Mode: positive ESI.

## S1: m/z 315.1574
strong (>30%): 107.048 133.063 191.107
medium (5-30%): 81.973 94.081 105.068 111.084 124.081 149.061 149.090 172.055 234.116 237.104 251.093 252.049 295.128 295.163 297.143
C19H23O4+; most likely C19H22O4 as [M+H]+. No structure assigned. Some main peaks are unassigned, so the spectrum may be mixed. Retention 201 s.

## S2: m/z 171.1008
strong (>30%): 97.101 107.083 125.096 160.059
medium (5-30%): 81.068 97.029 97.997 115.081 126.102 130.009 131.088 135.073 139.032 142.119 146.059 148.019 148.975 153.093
C9H15O3+; most likely C9H14O3 as [M+H]+. No structure assigned. Some main peaks are unassigned, so the spectrum may be mixed. Retention 196 s.

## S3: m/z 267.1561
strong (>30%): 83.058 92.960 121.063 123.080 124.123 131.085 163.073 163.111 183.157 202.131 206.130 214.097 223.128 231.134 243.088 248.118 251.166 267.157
Tentative composition C15H23O4+. A better scan would help confirm this. Some main peaks are unassigned, so the spectrum may be mixed. Retention 202 s.

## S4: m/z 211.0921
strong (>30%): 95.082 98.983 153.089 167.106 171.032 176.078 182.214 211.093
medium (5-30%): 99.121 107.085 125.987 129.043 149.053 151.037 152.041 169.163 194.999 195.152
Tentative composition C9H16NaO4+. Another ion of the same compound would help confirm this. Some main peaks are unassigned, so the spectrum may be mixed. Retention 198 s.

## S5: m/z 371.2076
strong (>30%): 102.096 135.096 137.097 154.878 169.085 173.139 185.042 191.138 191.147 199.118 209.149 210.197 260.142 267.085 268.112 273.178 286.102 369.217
Tentative composition C19H31O7+. A better scan would help confirm this. Some main peaks are unassigned, so the spectrum may be mixed. Retention 190 s.

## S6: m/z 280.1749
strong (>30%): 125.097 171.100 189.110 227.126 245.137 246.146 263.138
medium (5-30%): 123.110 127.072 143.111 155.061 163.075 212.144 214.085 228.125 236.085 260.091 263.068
Tentative composition C12H26NO6+. A better scan would help confirm this. Some main peaks are unassigned, so the spectrum may be mixed. Retention 189 s.

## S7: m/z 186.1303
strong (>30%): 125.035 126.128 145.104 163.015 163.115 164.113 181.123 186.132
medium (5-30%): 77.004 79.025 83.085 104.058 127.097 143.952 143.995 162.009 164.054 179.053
Fragments with one fitting formula: 126.128 C8H16N+, 83.085 C6H11+. Formula: undetermined. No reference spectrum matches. Retention 212 s.

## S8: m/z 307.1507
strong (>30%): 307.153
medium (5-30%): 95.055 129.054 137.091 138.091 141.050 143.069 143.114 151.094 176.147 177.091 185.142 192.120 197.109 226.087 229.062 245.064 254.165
Tentative composition C15H24NaO5+. Retention 192 s.

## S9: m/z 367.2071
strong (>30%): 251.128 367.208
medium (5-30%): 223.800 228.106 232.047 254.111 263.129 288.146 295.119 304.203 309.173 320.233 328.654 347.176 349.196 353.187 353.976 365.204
Tentative composition C18H32NaO6+. Another ion of the same compound would help confirm this. Some main peaks are unassigned, so the spectrum may be mixed. Retention 208 s.

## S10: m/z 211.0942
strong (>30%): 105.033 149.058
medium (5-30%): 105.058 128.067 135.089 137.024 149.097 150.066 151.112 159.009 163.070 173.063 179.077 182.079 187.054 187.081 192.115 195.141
Ion formula C11H15O4+; adduct and structure open. A better scan would help confirm this. Some main peaks are unassigned, so the spectrum may be mixed. Retention 202 s.

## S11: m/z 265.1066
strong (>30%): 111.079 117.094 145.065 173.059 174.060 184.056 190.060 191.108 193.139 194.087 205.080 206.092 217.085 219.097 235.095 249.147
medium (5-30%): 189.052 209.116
Ion formula C14H17O5+; adduct and structure open. Some main peaks are unassigned, so the spectrum may be mixed. Retention 193 s.

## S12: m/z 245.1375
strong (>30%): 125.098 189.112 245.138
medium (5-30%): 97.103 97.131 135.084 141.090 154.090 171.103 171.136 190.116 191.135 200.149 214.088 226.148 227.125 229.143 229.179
Ion formula C12H21O5+; adduct and structure open. Retention 186 s.

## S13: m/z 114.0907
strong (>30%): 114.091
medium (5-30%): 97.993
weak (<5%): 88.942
Tentative composition C6H12NO+. A better scan would help confirm this. Retention 197 s.

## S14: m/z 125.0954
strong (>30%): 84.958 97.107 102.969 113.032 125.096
Tentative composition C8H13O+. A better scan would help confirm this. Some main peaks are unassigned, so the spectrum may be mixed. Retention 209 s.

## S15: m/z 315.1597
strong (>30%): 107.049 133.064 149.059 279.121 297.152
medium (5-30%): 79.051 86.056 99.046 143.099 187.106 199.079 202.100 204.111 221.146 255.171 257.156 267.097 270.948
Ion formula C19H23O4+; adduct and structure open. A better scan would help confirm this. Some main peaks are unassigned, so the spectrum may be mixed. Retention 200 s.

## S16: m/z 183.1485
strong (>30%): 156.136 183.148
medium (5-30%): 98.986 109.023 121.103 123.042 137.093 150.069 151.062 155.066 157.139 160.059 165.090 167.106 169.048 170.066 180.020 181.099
Ion formula C10H19N2O+; adduct and structure open. A better scan would help confirm this. Some main peaks are unassigned, so the spectrum may be mixed. Retention 200 s.

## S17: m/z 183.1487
strong (>30%): 156.138 [C9H18NO+ loss of HCN] 183.150 [C10H19N2O+ precursor]
medium (5-30%): 85.067 97.973 111.079 [C7H11O+ loss of C3H8N2] 116.980 125.061 140.044 144.002 148.864 156.018 157.144 159.969 160.069 169.062 173.066 173.854 175.083
C10H19N2O+; most likely C10H18N2O as [M+H]+. No structure assigned. (p = 0.72). Retention 203 s.

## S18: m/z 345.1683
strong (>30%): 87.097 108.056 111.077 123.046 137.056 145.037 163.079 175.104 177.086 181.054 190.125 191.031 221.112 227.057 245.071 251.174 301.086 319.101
Tentative composition C20H25O5+. A better scan would help confirm this. Some main peaks are unassigned, so the spectrum may be mixed. Retention 188 s.

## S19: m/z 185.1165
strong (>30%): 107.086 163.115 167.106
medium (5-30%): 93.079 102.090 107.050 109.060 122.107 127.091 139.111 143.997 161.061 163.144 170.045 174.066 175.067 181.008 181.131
C10H17O3+; most likely C10H16O3 as [M+H]+. No structure assigned. Some main peaks are unassigned, so the spectrum may be mixed. Retention 199 s.

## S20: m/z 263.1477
strong (>30%): 125.095 [C8H13O+] 189.111 [C9H17O4+ loss of C3H6O2] 227.127 [C12H19O4+ loss of 2 H2O] 245.136
medium (5-30%): 93.068 [C7H9+] 97.101 [C7H13+] 107.085 [C8H11+] 135.077 145.116 153.093 171.100 190.109 205.082 209.151 227.157 228.130 246.142 251.116
Tentatively the lipid MG 9:1;O2 (C12H22O6, [M+H]+). A better scan would help confirm this. (p = 0.58). Retention 187 s.

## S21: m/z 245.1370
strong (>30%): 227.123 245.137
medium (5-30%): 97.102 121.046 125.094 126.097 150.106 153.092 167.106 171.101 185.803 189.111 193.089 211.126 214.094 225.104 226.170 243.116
Tentative composition C12H21O5+. Retention 187 s.

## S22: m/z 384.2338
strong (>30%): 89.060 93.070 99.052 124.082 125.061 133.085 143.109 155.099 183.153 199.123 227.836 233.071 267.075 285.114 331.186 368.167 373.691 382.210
Tentative composition C18H35NNaO6+. Another ion of the same compound would help confirm this. Some main peaks are unassigned, so the spectrum may be mixed. Retention 200 s.

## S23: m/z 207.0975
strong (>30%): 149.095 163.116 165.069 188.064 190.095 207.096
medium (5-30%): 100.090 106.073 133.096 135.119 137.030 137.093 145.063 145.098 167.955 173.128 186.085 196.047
Fragments with one fitting formula: 133.096 C5H13N2O2+. Formula: undetermined. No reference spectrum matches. Retention 199 s.

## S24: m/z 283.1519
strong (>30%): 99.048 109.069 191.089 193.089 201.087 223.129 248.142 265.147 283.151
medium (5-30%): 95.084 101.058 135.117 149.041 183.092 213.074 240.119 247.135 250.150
Tentative composition C15H23O5+. The call may need more than this one scan. Some main peaks are unassigned, so the spectrum may be mixed. Retention 209 s.

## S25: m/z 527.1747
strong (>30%): 181.048 [C9H9O4+] 185.081 [C9H13O4+]
medium (5-30%): 133.087 140.079 153.054 [C8H9O3+] 154.065 157.140 181.018 188.007 199.059 [C9H11O5+] 219.105 281.107 285.108 325.096 343.102 [C15H19O9+] 367.161 414.231 525.256
Ion formula C24H31O13+; adduct and structure open. A better scan would help confirm this. (p = 0.91). Retention 200 s.

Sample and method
Organism or sample type: Homo sapiens
MS platform: maXis
Clinical group: healthy
Material: skin swab, palm
Method: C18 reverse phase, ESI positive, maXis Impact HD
Extract: ethanol-water (1:1)
Dataset: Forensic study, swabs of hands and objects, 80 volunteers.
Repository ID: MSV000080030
